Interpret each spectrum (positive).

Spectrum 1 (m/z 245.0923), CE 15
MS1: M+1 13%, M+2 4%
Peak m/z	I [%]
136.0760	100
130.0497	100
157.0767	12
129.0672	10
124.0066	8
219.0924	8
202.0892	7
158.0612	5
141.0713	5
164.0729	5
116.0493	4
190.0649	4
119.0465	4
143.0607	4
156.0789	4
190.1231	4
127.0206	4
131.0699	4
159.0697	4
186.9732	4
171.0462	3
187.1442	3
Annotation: Ion formula probably C13H13N2O3+. This ion alone may not settle the call. Estimated probability 0.55. Observed at 137 s.
Peak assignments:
m/z 158.0612 C10H8NO+ loss of C3H5NO2
m/z 157.0767 C10H9N2+ loss of C3H4O3
m/z 141.0713 C11H9+ loss of C2H4N2O3
m/z 136.0760 C8H10NO+ loss of C5H3NO2
m/z 130.0497 C5H8NO3+ loss of C8H5N
m/z 129.0672 C5H9N2O2+ loss of C8H4O
m/z 119.0465 C3H7N2O3+ loss of C10H6
m/z 116.0493 C8H6N+ loss of C5H7NO3

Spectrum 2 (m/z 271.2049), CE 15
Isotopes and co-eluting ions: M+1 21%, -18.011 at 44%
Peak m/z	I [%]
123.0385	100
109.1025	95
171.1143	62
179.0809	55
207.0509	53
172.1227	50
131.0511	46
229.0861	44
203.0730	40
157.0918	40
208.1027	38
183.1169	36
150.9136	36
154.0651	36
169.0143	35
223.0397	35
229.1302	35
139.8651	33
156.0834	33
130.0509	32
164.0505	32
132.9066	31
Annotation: Low-mass fragments fit 109.1025 C8H13+. No confident formula. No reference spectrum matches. Observed at 350 s.

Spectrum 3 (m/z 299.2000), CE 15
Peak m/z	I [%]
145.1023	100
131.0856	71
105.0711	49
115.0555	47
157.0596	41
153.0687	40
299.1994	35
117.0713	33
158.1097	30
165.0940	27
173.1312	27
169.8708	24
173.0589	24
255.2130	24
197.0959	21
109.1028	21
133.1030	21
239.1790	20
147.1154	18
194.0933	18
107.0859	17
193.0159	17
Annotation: Ion formula probably C20H27O2+. Estimated probability 0.85. The spectrum may be mixed. Observed at 413 s.
Chance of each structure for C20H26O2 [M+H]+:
Norethynodrel, C#CC1(O)CCC2C3CCC4=C(CCC(=O)C4)C3CCC21C 0.06
Norethindrone, C#CC1(O)CCC2C3CCC4=CC(=O)CCC4C3CCC21C 0.04
none of these 0.90
Peak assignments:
m/z 299.1994 C20H27O2+ precursor
m/z 255.2130 C19H27+ loss of CO2
m/z 239.1790 C18H23+ loss of C2H4O2
m/z 197.0959 C14H13O+ loss of C6H14O
m/z 173.1312 C13H17+ loss of C7H10O2
m/z 173.0589 C11H9O2+ loss of C9H18
m/z 153.0687 C12H9+ loss of C8H18O2
m/z 145.1023 C11H13+ loss of C9H14O2
m/z 131.0856 C10H11+ loss of C10H16O2
m/z 117.0713 C9H9+ loss of C11H18O2
m/z 115.0555 C9H7+ loss of C11H20O2
m/z 107.0859 C8H11+ loss of C12H16O2
m/z 105.0711 C8H9+ loss of C12H18O2

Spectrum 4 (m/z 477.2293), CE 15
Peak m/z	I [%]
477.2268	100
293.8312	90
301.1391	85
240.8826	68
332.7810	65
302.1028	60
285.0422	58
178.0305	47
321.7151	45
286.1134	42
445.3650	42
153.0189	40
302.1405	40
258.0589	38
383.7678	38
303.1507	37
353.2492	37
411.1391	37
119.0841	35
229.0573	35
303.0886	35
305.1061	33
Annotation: Ion formula probably C20H38NaO11+. This ion alone may not settle the call. Some main peaks are unassigned, so the spectrum may be mixed. The spectrum may be mixed. Observed at 337 s.

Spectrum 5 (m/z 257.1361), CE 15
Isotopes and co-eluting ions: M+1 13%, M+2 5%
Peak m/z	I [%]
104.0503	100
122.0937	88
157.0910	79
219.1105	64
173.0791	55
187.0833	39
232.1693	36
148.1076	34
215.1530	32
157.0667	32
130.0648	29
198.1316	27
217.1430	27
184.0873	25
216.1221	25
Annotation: Low-mass fragments fit 148.1076 C5H14N3O2+, 104.0503 C7H6N+. No confident formula. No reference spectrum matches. Observed at 757 s.

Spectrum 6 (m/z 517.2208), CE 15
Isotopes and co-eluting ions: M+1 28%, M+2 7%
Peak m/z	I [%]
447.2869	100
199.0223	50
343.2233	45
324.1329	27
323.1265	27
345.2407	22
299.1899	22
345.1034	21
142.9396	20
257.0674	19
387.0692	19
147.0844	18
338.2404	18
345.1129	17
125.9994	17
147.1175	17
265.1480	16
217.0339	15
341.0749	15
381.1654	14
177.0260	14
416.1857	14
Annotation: Low-mass fragments fit 147.1175 C11H15+. No confident formula. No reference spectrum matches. Observed at 431 s.

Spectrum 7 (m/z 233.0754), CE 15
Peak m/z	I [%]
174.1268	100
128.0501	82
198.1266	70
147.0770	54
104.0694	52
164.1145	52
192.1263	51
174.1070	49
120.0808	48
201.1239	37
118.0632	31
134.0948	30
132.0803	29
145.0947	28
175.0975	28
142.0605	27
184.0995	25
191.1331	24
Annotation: Low-mass fragments fit 128.0501 C9H6N+, 120.0808 C8H10N+, 104.0694 C4H10NO2+. No confident formula. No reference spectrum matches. The spectrum may be mixed. Observed at 687 s.

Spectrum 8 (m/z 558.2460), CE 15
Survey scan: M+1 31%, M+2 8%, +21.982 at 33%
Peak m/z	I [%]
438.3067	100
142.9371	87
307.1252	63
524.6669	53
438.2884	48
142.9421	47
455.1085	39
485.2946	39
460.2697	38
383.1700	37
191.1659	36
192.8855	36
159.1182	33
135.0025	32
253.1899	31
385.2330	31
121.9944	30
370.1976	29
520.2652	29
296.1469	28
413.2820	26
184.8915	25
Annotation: Neutral losses: H3PO4 to 460.2697. No confident formula. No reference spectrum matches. Observed at 447 s.

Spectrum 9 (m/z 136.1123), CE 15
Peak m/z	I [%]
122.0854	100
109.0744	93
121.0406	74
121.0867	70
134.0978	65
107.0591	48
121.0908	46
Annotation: Ion formula probably C9H14N+. Some main peaks are unassigned, so the spectrum may be mixed. The spectrum may be mixed. Observed at 666 s.

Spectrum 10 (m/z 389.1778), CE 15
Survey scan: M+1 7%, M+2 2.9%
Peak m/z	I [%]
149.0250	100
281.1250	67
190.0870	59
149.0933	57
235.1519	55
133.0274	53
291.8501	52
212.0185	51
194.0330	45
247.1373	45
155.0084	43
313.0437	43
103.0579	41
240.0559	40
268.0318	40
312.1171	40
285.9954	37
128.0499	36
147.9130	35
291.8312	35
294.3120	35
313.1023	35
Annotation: Low-mass fragments fit 128.0499 C9H6N+. No confident formula. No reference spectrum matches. Observed at 217 s.

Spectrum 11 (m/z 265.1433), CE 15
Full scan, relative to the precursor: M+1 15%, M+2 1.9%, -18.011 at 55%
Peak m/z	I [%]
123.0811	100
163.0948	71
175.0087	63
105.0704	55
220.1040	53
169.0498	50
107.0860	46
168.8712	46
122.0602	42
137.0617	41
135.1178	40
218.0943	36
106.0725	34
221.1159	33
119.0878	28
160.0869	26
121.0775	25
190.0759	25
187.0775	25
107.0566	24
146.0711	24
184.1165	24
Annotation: Composition C15H21O4+; not identified further. Some main peaks are unassigned, so the spectrum may be mixed. Observed at 265 s.

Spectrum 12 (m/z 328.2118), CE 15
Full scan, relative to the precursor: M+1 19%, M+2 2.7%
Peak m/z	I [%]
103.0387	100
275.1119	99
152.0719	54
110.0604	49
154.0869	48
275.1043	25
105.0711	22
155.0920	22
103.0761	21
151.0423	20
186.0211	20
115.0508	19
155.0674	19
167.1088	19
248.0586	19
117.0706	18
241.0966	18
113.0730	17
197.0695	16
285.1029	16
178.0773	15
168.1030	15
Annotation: Low-mass fragments fit 152.0719 C8H10NO2+, 117.0706 C9H9+, 105.0711 C8H9+, 103.0387 C4H7O3+. No confident formula. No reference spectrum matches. Observed at 123 s.

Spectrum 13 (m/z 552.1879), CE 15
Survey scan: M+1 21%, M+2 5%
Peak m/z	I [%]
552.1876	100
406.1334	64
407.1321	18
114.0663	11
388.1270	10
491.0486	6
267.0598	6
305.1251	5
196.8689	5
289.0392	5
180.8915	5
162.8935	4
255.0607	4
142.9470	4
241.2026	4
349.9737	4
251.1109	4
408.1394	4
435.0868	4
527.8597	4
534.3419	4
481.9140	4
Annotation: Ion formula probably C20H35NNaO15+. Likely class: Organooxygen compounds. Estimated probability 0.59. Observed at 46 s.
Peak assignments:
m/z 552.1876 C20H35NNaO15+ precursor
m/z 406.1334 C14H25NNaO11+ loss of C6H10O4
m/z 305.1251 C13H21O8+
m/z 289.0392 C7H13O12+
m/z 251.1109 C10H19O7+

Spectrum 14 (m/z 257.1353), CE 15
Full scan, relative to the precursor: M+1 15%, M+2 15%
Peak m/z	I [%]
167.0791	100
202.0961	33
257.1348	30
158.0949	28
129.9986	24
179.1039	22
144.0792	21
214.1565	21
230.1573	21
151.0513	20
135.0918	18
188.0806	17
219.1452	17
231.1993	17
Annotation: No confident formula. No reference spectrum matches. Observed at 663 s.

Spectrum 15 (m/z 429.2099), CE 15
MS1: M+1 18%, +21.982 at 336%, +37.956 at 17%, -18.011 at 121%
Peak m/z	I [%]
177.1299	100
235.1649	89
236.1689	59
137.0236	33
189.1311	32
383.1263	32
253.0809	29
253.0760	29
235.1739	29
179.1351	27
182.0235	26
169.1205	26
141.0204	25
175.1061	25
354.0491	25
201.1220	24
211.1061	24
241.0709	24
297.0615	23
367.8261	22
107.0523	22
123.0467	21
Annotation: No confident formula. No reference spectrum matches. Observed at 185 s.

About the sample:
Mass spectrometer: Waters SYNAPT G2-S
